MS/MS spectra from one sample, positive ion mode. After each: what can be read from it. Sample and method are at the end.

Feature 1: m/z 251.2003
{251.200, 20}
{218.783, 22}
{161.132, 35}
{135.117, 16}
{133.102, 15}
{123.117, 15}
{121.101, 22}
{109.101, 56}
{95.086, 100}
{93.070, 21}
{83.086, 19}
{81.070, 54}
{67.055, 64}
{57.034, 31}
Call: Low-mass fragments fit 161.132 C12H17+, 135.117 C10H15+, 133.102 C10H13+, 123.117 C9H15+, 121.101 C9H13+, 109.101 C8H13+, 95.086 C7H11+, 93.070 C7H9+, 83.086 C6H11+, 81.070 C6H9+. Formula: undetermined. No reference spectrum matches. Retention 12.1 min.

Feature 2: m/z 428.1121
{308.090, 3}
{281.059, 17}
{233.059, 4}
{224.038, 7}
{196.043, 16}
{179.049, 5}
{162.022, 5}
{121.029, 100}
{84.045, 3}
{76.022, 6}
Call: Formula candidates: C17H22N3O8S+ 0.81. Top candidate: [M+H]+ of C17H21N3O8S. Assuming C17H22N3O8S+: main product ions: 281.059 C12H13N2O4S+, 224.038 C10H10NO3S+, 196.043 C9H10NO2S+, 162.022 C5H8NO3S+, 121.029 C7H5O2+, 76.022 C2H6NS+. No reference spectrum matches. Retention 4.0 min.

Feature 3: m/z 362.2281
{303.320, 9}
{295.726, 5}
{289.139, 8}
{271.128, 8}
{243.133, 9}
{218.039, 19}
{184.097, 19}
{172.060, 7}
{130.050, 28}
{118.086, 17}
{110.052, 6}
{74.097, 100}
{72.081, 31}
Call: Formula candidates: C16H32N3O6+ 0.57. Top candidate: [M+H]+ of C16H31N3O6. Assuming C16H32N3O6+: fragments: 289.139 C12H21N2O6+, 184.097 C9H14NO3+, 172.060 C7H10NO4+, 130.050 C5H8NO3+, 118.086 C5H12NO2+, 74.097 C4H12N+, 72.081 C4H10N+. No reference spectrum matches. Retention 3.0 min.

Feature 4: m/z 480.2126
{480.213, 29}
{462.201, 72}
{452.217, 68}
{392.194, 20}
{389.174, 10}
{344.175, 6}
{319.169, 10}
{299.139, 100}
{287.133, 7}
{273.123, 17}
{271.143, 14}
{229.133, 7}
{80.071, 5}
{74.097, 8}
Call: Ion C26H30N3O6+, likely [M+H]+ of C26H29N3O6; structure open. Retention 10.4 min.

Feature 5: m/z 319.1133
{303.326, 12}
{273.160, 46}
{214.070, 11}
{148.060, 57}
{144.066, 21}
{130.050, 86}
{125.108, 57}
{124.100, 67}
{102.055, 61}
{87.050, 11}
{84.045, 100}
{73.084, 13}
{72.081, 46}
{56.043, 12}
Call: Ion C12H19N2O8+, likely [M+H]+ of C12H18N2O8; structure open. Likely class: Carboxylic acids and derivatives. Retention 1.3 min.
Peak assignments: 72.081 C4H10N+ | 84.045 C4H6NO+ | 102.055 C4H8NO2+ | 125.108 C7H13N2+ | 130.050 C5H8NO3+ | 144.066 C6H10NO3+ | 148.060 C5H10NO4+ | 214.070 C9H12NO5+
Structure candidates for C12H18N2O8 [M+H]+, most likely first: CC(=O)NC(CCC(=O)O)C(=O)NC(CCC(=O)O)C(=O)O 9% | CC(=O)NC(CCC(=O)NC(CCC(=O)O)C(=O)O)C(=O)O (in silico) 8% | 2-[(1-carboxy-4-oxopentyl)carbamoylamino]pentanedioic acid, CC(=O)CCC(NC(=O)NC(CCC(=O)O)C(=O)O)C(=O)O 6% | CC(=O)NC(CC(=O)O)CC(=O)NC(CCC(=O)O)C(=O)O 6% | other 71%

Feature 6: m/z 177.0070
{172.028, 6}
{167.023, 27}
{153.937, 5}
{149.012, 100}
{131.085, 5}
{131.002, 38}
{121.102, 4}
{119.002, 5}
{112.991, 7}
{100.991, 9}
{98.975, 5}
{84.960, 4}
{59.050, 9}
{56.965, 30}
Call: Likely calcium adduct ion: CaC4H9O5+. Retention 9.8 min.

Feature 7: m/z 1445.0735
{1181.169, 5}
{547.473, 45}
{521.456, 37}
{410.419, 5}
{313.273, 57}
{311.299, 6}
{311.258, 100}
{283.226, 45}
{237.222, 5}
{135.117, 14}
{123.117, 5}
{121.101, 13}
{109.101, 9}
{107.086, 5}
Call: Low-mass fragments fit 135.117 C10H15+, 121.101 C9H13+, 109.101 C8H13+, 107.086 C8H11+. Formula: undetermined. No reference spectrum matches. Retention 12.3 min.

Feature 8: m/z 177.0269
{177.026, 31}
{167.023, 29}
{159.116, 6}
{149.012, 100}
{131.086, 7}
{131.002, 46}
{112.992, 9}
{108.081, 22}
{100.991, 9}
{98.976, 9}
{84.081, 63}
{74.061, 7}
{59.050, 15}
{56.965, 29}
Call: The ion is C6H6N2NaO3+. Another ion of the same compound would help confirm this. Some main peaks are unassigned, so the spectrum may be mixed. Retention 1.3 min.

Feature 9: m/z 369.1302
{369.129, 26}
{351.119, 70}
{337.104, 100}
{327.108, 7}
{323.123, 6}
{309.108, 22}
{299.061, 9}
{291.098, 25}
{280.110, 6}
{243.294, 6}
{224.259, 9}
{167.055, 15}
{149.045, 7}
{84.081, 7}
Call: Losses from the precursor: CH4O to 337.104. Low-mass fragments fit 149.045 C5H9O5+, 84.081 C5H10N+. Formula: undetermined. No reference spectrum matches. Retention 6.2 min.

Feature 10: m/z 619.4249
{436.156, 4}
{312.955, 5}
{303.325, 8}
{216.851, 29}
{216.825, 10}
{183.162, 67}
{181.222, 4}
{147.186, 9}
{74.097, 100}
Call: Low-mass fragments fit 74.097 C4H12N+. Formula candidates: C42H55N2O2+ 0.37. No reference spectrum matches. Retention 14.4 min.

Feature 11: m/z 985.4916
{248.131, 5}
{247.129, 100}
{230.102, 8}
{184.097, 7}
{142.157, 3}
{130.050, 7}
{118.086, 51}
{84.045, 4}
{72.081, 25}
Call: Low-mass fragments fit 130.050 C5H8NO3+, 118.086 C5H12NO2+, 72.081 C4H10N+. Formula: undetermined. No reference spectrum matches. Retention 1.4 min.

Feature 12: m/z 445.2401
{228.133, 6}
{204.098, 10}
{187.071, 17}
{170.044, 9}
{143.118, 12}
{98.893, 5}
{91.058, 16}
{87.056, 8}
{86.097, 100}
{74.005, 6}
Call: Low-mass fragments fit 143.118 C7H15N2O+, 87.056 C3H7N2O+, 86.097 C5H12N+. Possible markers: 86.097 (leucine or isoleucine immonium). Formula: undetermined. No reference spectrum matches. Retention 1.7 min.

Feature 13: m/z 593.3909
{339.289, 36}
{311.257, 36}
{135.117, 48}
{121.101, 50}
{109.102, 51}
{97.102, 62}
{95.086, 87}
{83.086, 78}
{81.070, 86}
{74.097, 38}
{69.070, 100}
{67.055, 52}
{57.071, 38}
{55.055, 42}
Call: Low-mass fragments fit 135.117 C10H15+, 121.101 C9H13+, 109.102 C8H13+, 97.102 C7H13+, 95.086 C7H11+, 83.086 C6H11+, 81.070 C6H9+, 74.097 C4H12N+. Formula: undetermined. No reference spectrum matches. Retention 14.7 min.

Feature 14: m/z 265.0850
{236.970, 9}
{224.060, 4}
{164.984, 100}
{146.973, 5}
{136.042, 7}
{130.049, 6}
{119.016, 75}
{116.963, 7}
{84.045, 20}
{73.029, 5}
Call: Tentatively Glutamyl-S-methylcysteine, CSCC(NC(=O)CCC(N)C(=O)O)C(=O)O (C9H16N2O5S, [M+H]+). Likely class: Carboxylic acids and derivatives. Retention 1.3 min.
Peak assignments: 73.029 C3H5O2+ | 84.045 C4H6NO+ | 116.963 C3HO3S+ | 119.016 C4H7O2S+ | 130.049 C5H8NO3+ | 136.042 C4H10NO2S+ | 164.984 C4H5O5S+
Structure candidates for C9H16N2O5S [M+H]+, most likely first: Glutamyl-S-methylcysteine, CSCC(NC(=O)CCC(N)C(=O)O)C(=O)O 52% | other 48%

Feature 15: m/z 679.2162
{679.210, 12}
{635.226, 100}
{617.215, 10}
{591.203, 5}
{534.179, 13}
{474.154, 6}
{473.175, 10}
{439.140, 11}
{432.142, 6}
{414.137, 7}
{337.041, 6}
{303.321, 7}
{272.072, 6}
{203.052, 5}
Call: The ion is C25H40N2NaO18+. Another ion of the same compound would help confirm this. Retention 1.0 min.

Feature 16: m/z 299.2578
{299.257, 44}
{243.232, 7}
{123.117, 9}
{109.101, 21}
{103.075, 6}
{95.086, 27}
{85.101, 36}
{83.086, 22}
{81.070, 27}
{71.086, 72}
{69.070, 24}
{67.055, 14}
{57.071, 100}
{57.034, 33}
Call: A weak lead: MG 15:0, C18H36O4, [M+H-H2O]+. Retention 13.2 min.
Peak assignments: 57.034 C3H5O+ | 57.071 C4H9+ | 67.055 C5H7+ | 69.070 C5H9+ | 71.086 C5H11+ | 81.070 C6H9+ | 83.086 C6H11+ | 85.101 C6H13+ | 95.086 C7H11+ | 103.075 C5H11O2+ | 109.101 C8H13+ | 123.117 C9H15+ | 243.232 C15H31O2+ loss of C3H4O | 299.257 C18H35O3+ (precursor)

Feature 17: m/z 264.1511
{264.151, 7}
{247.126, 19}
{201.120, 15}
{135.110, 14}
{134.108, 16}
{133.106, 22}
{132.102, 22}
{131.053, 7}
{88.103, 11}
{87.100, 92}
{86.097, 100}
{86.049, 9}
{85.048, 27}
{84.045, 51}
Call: Losses from the precursor: NH3 to 247.126, C5H7NO3 to 135.110. Low-mass fragments fit 86.097 C5H12N+. Possible markers: 86.097 (leucine or isoleucine immonium). Formula: undetermined. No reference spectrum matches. Retention 2.4 min.

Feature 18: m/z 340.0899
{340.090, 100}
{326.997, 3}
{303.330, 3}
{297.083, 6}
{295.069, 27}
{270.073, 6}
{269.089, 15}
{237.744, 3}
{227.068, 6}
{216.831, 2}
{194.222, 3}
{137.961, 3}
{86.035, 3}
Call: Losses from the precursor: CH3NO to 295.069. Formula candidates: C10H19N3O8P+ 0.55; C15H13F3N3O3+ 0.10. Top candidate: [M+H]+ of C10H18N3O8P. Assuming C10H19N3O8P+: fragments: 295.069 C9H16N2O7P+, 269.089 C8H18N2O6P+, 227.068 C7H16O6P+. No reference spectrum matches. Retention 3.8 min.

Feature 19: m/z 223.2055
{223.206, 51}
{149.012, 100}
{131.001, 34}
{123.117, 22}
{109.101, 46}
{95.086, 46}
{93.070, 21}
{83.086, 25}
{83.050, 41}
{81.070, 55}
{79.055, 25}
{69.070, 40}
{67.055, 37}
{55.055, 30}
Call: The ion is C15H27O+. Retention 10.9 min.
Peak assignments: 55.055 C4H7+ | 67.055 C5H7+ | 69.070 C5H9+ | 79.055 C6H7+ | 81.070 C6H9+ | 83.050 C5H7O+ | 83.086 C6H11+ | 93.070 C7H9+ | 95.086 C7H11+ | 109.101 C8H13+ | 123.117 C9H15+ | 223.206 C15H27O+ (precursor)
Structure candidates for C15H26O [M+H]+, most likely first: nerolidol, C=CC(C)(O)CCC=C(C)CCC=C(C)C 11% | Bisabolol, CC(C)=CCCC(C)(O)C1CC=C(C)CC1 9% | other 80%

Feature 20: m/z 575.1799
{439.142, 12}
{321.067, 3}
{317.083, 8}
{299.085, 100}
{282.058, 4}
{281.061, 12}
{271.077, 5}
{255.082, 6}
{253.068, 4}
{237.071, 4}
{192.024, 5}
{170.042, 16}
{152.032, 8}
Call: Tentatively .gamma.-Glutamyl-L-glutamic Acid, NC(CCC(=O)NC(CCC(=O)O)C(=O)O)C(=O)O (C10H16N2O7, [2M+Na]+). Likely class: Carboxylic acids and derivatives. Another ion of the same compound would help confirm this. Retention 1.0 min.
Peak assignments: 152.032 C5H7NNaO3+ | 255.082 C7H15N2O8+ | 271.077 C7H15N2O9+ | 317.083 C8H17N2O11+ | 439.142 C15H28NaO13+

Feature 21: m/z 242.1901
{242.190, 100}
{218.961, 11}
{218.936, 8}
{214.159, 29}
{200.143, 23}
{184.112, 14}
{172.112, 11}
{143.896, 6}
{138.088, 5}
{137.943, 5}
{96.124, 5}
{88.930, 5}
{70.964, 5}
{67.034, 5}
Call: Losses from the precursor: C2H4 to 214.159, C3H6 to 200.143. Low-mass fragments fit 172.112 C12H14N+. Formula: undetermined. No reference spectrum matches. Retention 11.3 min.

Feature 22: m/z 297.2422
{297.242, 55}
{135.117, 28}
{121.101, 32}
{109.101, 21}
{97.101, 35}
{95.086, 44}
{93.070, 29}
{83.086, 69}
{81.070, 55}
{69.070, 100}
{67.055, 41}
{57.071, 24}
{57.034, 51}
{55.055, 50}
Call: A weak lead: MG 15:1, C18H34O4, [M+H-H2O]+. This scan alone may not settle the call. Retention 13.3 min.
Peak assignments: 55.055 C4H7+ | 57.034 C3H5O+ | 57.071 C4H9+ | 67.055 C5H7+ | 69.070 C5H9+ | 81.070 C6H9+ | 83.086 C6H11+ | 93.070 C7H9+ | 95.086 C7H11+ | 97.101 C7H13+ | 109.101 C8H13+ | 121.101 C9H13+ | 135.117 C10H15+ | 297.242 C18H33O3+ (precursor)

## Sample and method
Sample origin: Synechococcus elongatus
MS platform: Q Exactive HF
Study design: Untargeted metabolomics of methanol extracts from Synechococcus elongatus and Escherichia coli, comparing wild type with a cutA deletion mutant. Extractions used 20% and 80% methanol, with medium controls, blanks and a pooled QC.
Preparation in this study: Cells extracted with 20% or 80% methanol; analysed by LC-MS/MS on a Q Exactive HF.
This injection: extract: 20% methanol; strain: PCC 7942; genotype: wild type
Project: Non-targeted metabolomics of Escherichia coli and Synechococcus elongatus cell extract WT and deltacutA mutant
